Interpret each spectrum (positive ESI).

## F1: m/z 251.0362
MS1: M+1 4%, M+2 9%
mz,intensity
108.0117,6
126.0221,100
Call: Ion formula C4H15N2O6S2+; adduct and structure open. Confidence 0.94. RT 7.3 min. Collision energy 35.
Peak formulas, by exact mass: 126.0221 C2H8NO3S+; 108.0117 C2H6NO2S+

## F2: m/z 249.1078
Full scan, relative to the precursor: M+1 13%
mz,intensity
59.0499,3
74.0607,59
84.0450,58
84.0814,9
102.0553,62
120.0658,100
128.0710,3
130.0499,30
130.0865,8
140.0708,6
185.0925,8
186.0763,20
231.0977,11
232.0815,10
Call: [M+H]+ of C9H16N2O6, probably gamma-glutamylthreonine, CC(O)C(NC(=O)CCC(N)C(=O)O)C(=O)O. Confidence 0.77. RT 8.0 min. Collision energy 35.
Peak formulas, by exact mass: 232.0815 C9H14NO6+; 231.0977 C9H15N2O5+; 186.0763 C8H12NO4+; 185.0925 C8H13N2O3+; 140.0708 C7H10NO2+; 130.0865 C6H12NO2+; 130.0499 C5H8NO3+ (piece *C(=O)CCC(N)C(=O)O); 120.0658 C4H10NO3+ (piece *NC(C(=O)O)C(C)O); 102.0553 C4H8NO2+ (piece *CCC(N)C(=O)O); 84.0814 C5H10N+; 84.0450 C4H6NO+; 74.0607 C3H8NO+
Structure candidates for C9H16N2O6 [M+H]+, most likely first: gamma-glutamylthreonine, CC(O)C(NC(=O)CCC(N)C(=O)O)C(=O)O (77%); not listed (23%)

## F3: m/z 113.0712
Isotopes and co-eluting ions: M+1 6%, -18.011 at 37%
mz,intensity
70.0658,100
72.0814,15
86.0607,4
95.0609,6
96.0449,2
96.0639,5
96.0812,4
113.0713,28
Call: Ion C5H9N2O+, likely [M+H]+ of C5H8N2O; structure open. Confidence 0.75. RT 8.0 min. Collision energy 35.
Peak formulas, by exact mass: 113.0713 C5H9N2O+ (precursor); 95.0609 C5H7N2+; 86.0607 C4H8NO+; 70.0658 C4H8N+

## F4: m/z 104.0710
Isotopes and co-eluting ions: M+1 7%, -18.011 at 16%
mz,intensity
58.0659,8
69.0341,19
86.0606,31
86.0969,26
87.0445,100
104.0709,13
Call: [M+H]+ of C4H9NO2, probably gamma-Aminobutyric acid, NCCCC(=O)O. Confidence 0.83. RT 7.5 min. Collision energy 35.
Peak formulas, by exact mass: 104.0709 C4H10NO2+ (precursor); 87.0445 C4H7O2+; 86.0606 C4H8NO+; 69.0341 C4H5O+; 58.0659 C3H8N+
Structure candidates for C4H9NO2 [M+H]+, most likely first: gamma-Aminobutyric acid, NCCCC(=O)O (83%); not listed (17%)

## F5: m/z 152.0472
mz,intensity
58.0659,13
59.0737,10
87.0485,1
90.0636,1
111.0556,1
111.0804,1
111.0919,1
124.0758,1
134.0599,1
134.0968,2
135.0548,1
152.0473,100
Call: Tentative composition C6H11KNO+. This ion alone may not settle the call. Confidence 0.87. RT 8.3 min. Collision energy 35.
Peak formulas, by exact mass: 152.0473 C6H11KNO+ (precursor); 58.0659 C3H8N+

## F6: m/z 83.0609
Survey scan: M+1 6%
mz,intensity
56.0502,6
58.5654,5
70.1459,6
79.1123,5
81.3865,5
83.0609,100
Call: Ion formula C4H7N2+; adduct and structure open. This ion alone may not settle the call. RT 7.6 min. Collision energy 35.

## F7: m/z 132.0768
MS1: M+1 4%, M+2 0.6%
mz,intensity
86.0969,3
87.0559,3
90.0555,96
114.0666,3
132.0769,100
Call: Tentative composition C4H10N3O2+. The call may need more than this one scan. Confidence 0.62. RT 7.3 min. Collision energy 35.
Peak formulas, by exact mass: 132.0769 C4H10N3O2+ (precursor); 90.0555 C3H8NO2+
Structure candidates for C4H9N3O2 [M+H]+, most likely first: Creatine, CN(CC(=O)O)C(=N)N (46%); not listed (54%)

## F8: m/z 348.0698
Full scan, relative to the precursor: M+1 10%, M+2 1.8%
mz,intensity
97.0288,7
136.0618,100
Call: [M+H]+ of C10H14N5O7P, probably adenosine 5'-monophosphate, Nc1ncnc2c1ncn2C1OC(COP(=O)(O)O)C(O)C1O. Confidence 0.78. RT 7.7 min. Collision energy 35.
Peak formulas, by exact mass: 97.0288 C5H5O2+
Structure candidates for C10H14N5O7P [M+H]+, most likely first: adenosine 5'-monophosphate, Nc1ncnc2c1ncn2C1OC(COP(=O)(O)O)C(O)C1O (78%); 2'-Adenylic acid, Nc1ncnc2c1ncn2C1OC(CO)C(O)C1OP(=O)(O)O (4%); not listed (18%)

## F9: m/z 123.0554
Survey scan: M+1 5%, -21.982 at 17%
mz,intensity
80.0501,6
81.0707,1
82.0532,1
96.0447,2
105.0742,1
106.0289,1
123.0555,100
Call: Tentatively Nicotinamide, NC(=O)c1cccnc1 or a related isomer (C6H6N2O, [M+H]+). Confidence 0.62. RT 8.3 min. Collision energy 35.
Peak formulas, by exact mass: 123.0555 C6H7N2O+ (precursor); 106.0289 C6H4NO+; 96.0447 C5H6NO+; 80.0501 C5H6N+
Structure candidates for C6H6N2O [M+H]+, most likely first: Nicotinamide, NC(=O)c1cccnc1 (44%); Isonicotinamide, NC(=O)c1ccncc1 (5%); not listed (51%)

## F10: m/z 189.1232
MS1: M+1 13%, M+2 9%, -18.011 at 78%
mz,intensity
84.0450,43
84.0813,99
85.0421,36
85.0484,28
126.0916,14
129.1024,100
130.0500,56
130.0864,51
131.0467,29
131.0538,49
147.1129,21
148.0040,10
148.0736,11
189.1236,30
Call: Tentatively N-alpha-acetyllysine, CC(=O)NC(CCCCN)C(=O)O (C8H16N2O3, [M+H]+). Confidence 0.58. RT 7.5 min. Collision energy 35.
Peak formulas, by exact mass: 189.1236 C8H17N2O3+ (precursor); 147.1129 C6H15N2O2+; 131.0467 C4H7N2O3+; 130.0864 C6H12NO2+; 130.0500 C5H8NO3+; 129.1024 C6H13N2O+; 126.0916 C7H12NO+; 84.0813 C5H10N+; 84.0450 C4H6NO+
Structure candidates for C8H16N2O3 [M+H]+, most likely first: N-alpha-acetyllysine, CC(=O)NC(CCCCN)C(=O)O (58%); not listed (42%)

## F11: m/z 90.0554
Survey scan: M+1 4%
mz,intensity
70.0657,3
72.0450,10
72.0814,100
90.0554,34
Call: Ion formula C3H8NO2+; adduct and structure open. RT 7.8 min. Collision energy 35.

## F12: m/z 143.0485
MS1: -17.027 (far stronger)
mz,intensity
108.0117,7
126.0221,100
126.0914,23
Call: [M+NH4]+ of C2H7NO3S, probably Taurine, NCCS(=O)(=O)O. Confidence 0.77. RT 7.6 min. Collision energy 35.
Peak formulas, by exact mass: 126.0221 C2H8NO3S+; 108.0117 C2H6NO2S+
Structure candidates for C2H7NO3S [M+NH4]+, most likely first: Taurine, NCCS(=O)(=O)O (77%); not listed (23%)

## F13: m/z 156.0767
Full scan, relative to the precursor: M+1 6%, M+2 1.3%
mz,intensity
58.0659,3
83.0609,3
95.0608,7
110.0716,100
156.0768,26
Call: Tentatively histidine, NC(Cc1c[nH]cn1)C(=O)O (C6H9N3O2, [M+H]+). Confidence 0.60. RT 8.3 min. Collision energy 35.
Peak formulas, by exact mass: 156.0768 C6H10N3O2+ (precursor); 110.0716 C5H8N3+; 95.0608 C5H7N2+
Structure candidates for C6H9N3O2 [M+H]+, most likely first: histidine, NC(Cc1c[nH]cn1)C(=O)O (60%); not listed (40%)

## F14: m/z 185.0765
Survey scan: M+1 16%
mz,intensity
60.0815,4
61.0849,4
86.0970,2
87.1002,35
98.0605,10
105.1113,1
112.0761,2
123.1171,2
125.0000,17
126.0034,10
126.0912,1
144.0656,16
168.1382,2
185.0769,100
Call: Precursor loses C3H9N to 126.0034, H3PO4 to 87.1002. By mass alone: 86.0970 C5H12N+, 60.0815 C3H10N+. RT 8.4 min. Collision energy 35.

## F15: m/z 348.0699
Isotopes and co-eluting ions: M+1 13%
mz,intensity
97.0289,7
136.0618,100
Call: [M+H]+ of C10H14N5O7P, probably adenosine 5'-monophosphate, Nc1ncnc2c1ncn2C1OC(COP(=O)(O)O)C(O)C1O. Confidence 0.78. RT 7.3 min. Collision energy 35.
Peak formulas, by exact mass: 97.0289 C5H5O2+
Structure candidates for C10H14N5O7P [M+H]+, most likely first: adenosine 5'-monophosphate, Nc1ncnc2c1ncn2C1OC(COP(=O)(O)O)C(O)C1O (78%); 2'-Adenylic acid, Nc1ncnc2c1ncn2C1OC(CO)C(O)C1OP(=O)(O)O (4%); not listed (18%)

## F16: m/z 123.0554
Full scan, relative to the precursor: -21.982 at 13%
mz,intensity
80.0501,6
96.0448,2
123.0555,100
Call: [M+H]+ of C6H6N2O, probably Nicotinamide, NC(=O)c1cccnc1. Class: Pyridines and derivatives. Confidence 0.88. RT 7.9 min. Collision energy 35.
Peak formulas, by exact mass: 123.0555 C6H7N2O+ (precursor); 96.0448 C5H6NO+; 80.0501 C5H6N+
Structure candidates for C6H6N2O [M+H]+, most likely first: Nicotinamide, NC(=O)c1cccnc1 (88%); Isonicotinamide, NC(=O)c1ccncc1 (8%); not listed (4%)

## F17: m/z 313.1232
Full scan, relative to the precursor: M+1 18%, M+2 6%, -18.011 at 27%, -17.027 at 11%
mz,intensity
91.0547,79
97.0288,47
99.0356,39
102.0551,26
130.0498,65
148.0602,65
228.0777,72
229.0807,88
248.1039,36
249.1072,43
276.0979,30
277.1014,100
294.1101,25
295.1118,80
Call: Precursor loses H2O to 295.1118, 2 H2O to 277.1014, CH2O2 + H2O to 249.1072. By mass alone: 102.0551 C4H8NO2+. RT 8.5 min. Collision energy 35.

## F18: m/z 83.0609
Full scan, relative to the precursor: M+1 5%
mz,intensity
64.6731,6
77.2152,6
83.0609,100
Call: Tentative composition C4H7N2+. This ion alone may not settle the call. RT 8.3 min. Collision energy 35.

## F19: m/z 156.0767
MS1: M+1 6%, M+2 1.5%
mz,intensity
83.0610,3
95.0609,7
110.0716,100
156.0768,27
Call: Tentatively histidine, NC(Cc1c[nH]cn1)C(=O)O (C6H9N3O2, [M+H]+). Confidence 0.61. RT 7.6 min. Collision energy 35.
Peak formulas, by exact mass: 156.0768 C6H10N3O2+ (precursor); 110.0716 C5H8N3+; 95.0609 C5H7N2+
Structure candidates for C6H9N3O2 [M+H]+, most likely first: histidine, NC(Cc1c[nH]cn1)C(=O)O (61%); not listed (39%)

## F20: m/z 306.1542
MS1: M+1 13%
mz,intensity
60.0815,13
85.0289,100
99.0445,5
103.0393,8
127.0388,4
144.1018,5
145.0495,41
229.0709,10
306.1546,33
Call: Probably CAR 6:1;O3, C13H23NO7, as [M+H]+. Confidence 0.85. RT 7.2 min. Collision energy 35.
Peak formulas, by exact mass: 306.1546 C13H24NO7+ (precursor); 229.0709 C10H13O6+; 145.0495 C6H9O4+; 144.1018 C7H14NO2+; 127.0388 C6H7O3+; 103.0393 C4H7O3+; 99.0445 C5H7O2+; 85.0289 C4H5O2+; 60.0815 C3H10N+

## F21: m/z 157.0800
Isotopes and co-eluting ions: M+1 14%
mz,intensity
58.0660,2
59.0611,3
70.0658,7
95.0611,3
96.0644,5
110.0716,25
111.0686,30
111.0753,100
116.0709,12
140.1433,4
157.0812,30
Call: Precursor loses CH2O2 to 111.0753. By mass alone: 70.0658 C4H8N+. RT 7.3 min. Collision energy 35.

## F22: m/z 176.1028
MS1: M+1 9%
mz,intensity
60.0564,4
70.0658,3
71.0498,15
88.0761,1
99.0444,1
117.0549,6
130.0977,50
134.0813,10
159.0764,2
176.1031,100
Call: Tentatively 5-Guanidino-2-hydroxypentanoic acid, N=C(N)NCCCC(O)C(=O)O (C6H13N3O3, [M+H]+). Confidence 0.62. RT 7.5 min. Collision energy 35.
Peak formulas, by exact mass: 176.1031 C6H14N3O3+ (precursor); 159.0764 C6H11N2O3+; 134.0813 C5H12NO3+; 130.0977 C5H12N3O+; 117.0549 C5H9O3+; 71.0498 C4H7O+; 70.0658 C4H8N+
Structure candidates for C6H13N3O3 [M+H]+, most likely first: 5-Guanidino-2-hydroxypentanoic acid, N=C(N)NCCCC(O)C(=O)O (62%); not listed (38%)

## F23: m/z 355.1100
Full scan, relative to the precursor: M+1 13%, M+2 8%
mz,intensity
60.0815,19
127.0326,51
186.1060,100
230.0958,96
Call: By mass alone: 60.0815 C3H10N+. Tentative formulas, best first: C19H19N2O3S+ 0.37. RT 7.2 min. Collision energy 35.

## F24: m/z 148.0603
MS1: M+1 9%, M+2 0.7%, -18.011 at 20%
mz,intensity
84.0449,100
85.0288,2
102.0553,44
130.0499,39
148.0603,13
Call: Likely glutamic acid, NC(CCC(=O)O)C(=O)O or a close isomer (C5H9NO4, [M+H]+). Class: Carboxylic acids and derivatives. Confidence 0.75. RT 8.2 min. Collision energy 35.
Peak formulas, by exact mass: 148.0603 C5H10NO4+ (precursor); 130.0499 C5H8NO3+; 102.0553 C4H8NO2+; 84.0449 C4H6NO+
Structure candidates for C5H9NO4 [M+H]+, most likely first: glutamic acid, NC(CCC(=O)O)C(=O)O (47%); not listed (53%)

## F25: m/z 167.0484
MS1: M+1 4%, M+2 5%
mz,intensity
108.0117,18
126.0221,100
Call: Ion formula C4H11N2O3S+; adduct and structure open. Confidence 0.99. RT 7.2 min. Collision energy 35.
Peak formulas, by exact mass: 126.0221 C2H8NO3S+; 108.0117 C2H6NO2S+

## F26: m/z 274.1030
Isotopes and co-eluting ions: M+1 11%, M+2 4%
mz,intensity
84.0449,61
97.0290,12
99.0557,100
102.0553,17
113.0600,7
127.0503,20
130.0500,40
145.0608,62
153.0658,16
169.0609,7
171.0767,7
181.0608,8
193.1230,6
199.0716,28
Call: Tentatively C=C(NC(=O)CCC(N)C(=O)O)C(=O)NCC(=O)O (C10H15N3O6, [M+H]+). Confidence 0.53. RT 8.3 min. Collision energy 35.
Peak formulas, by exact mass: 199.0716 C8H11N2O4+; 181.0608 C8H9N2O3+; 171.0767 C7H11N2O3+; 169.0609 C7H9N2O3+; 153.0658 C7H9N2O2+; 145.0608 C5H9N2O3+; 130.0500 C5H8NO3+; 127.0503 C5H7N2O2+; 113.0600 C6H9O2+; 102.0553 C4H8NO2+; 99.0557 C4H7N2O+; 97.0290 C5H5O2+; 84.0449 C4H6NO+
Structure candidates for C10H15N3O6 [M+H]+, most likely first: C=C(NC(=O)CCC(N)C(=O)O)C(=O)NCC(=O)O (53%); not listed (47%)

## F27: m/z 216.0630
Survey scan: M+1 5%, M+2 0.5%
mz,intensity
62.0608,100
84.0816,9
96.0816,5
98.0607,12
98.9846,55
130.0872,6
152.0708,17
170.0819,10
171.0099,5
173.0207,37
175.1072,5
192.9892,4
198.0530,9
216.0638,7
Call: [M+H]+ of C5H14NO6P, probably glycerol-3-phosphoethanolamine, NCCOP(=O)(O)OCC(O)CO. Confidence 0.84. RT 7.8 min. Collision energy 35.
Peak formulas, by exact mass: 216.0638 C5H15NO6P+ (precursor); 198.0530 C5H13NO5P+; 173.0207 C3H10O6P+; 98.9846 H4O4P+; 98.0607 C5H8NO+; 84.0816 C5H10N+; 62.0608 C2H8NO+
Structure candidates for C5H14NO6P [M+H]+, most likely first: glycerol-3-phosphoethanolamine, NCCOP(=O)(O)OCC(O)CO (84%); not listed (16%)

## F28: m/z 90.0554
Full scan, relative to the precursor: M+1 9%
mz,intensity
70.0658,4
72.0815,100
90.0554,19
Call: Ion formula C3H8NO2+; adduct and structure open. Some main peaks are unassigned, so the spectrum may be mixed. RT 7.3 min. Collision energy 35.

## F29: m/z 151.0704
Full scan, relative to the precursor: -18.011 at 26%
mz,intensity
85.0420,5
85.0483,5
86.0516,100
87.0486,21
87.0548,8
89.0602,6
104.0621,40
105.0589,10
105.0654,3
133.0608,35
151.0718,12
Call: Precursor loses H2O to 133.0608. RT 8.0 min. Collision energy 35.
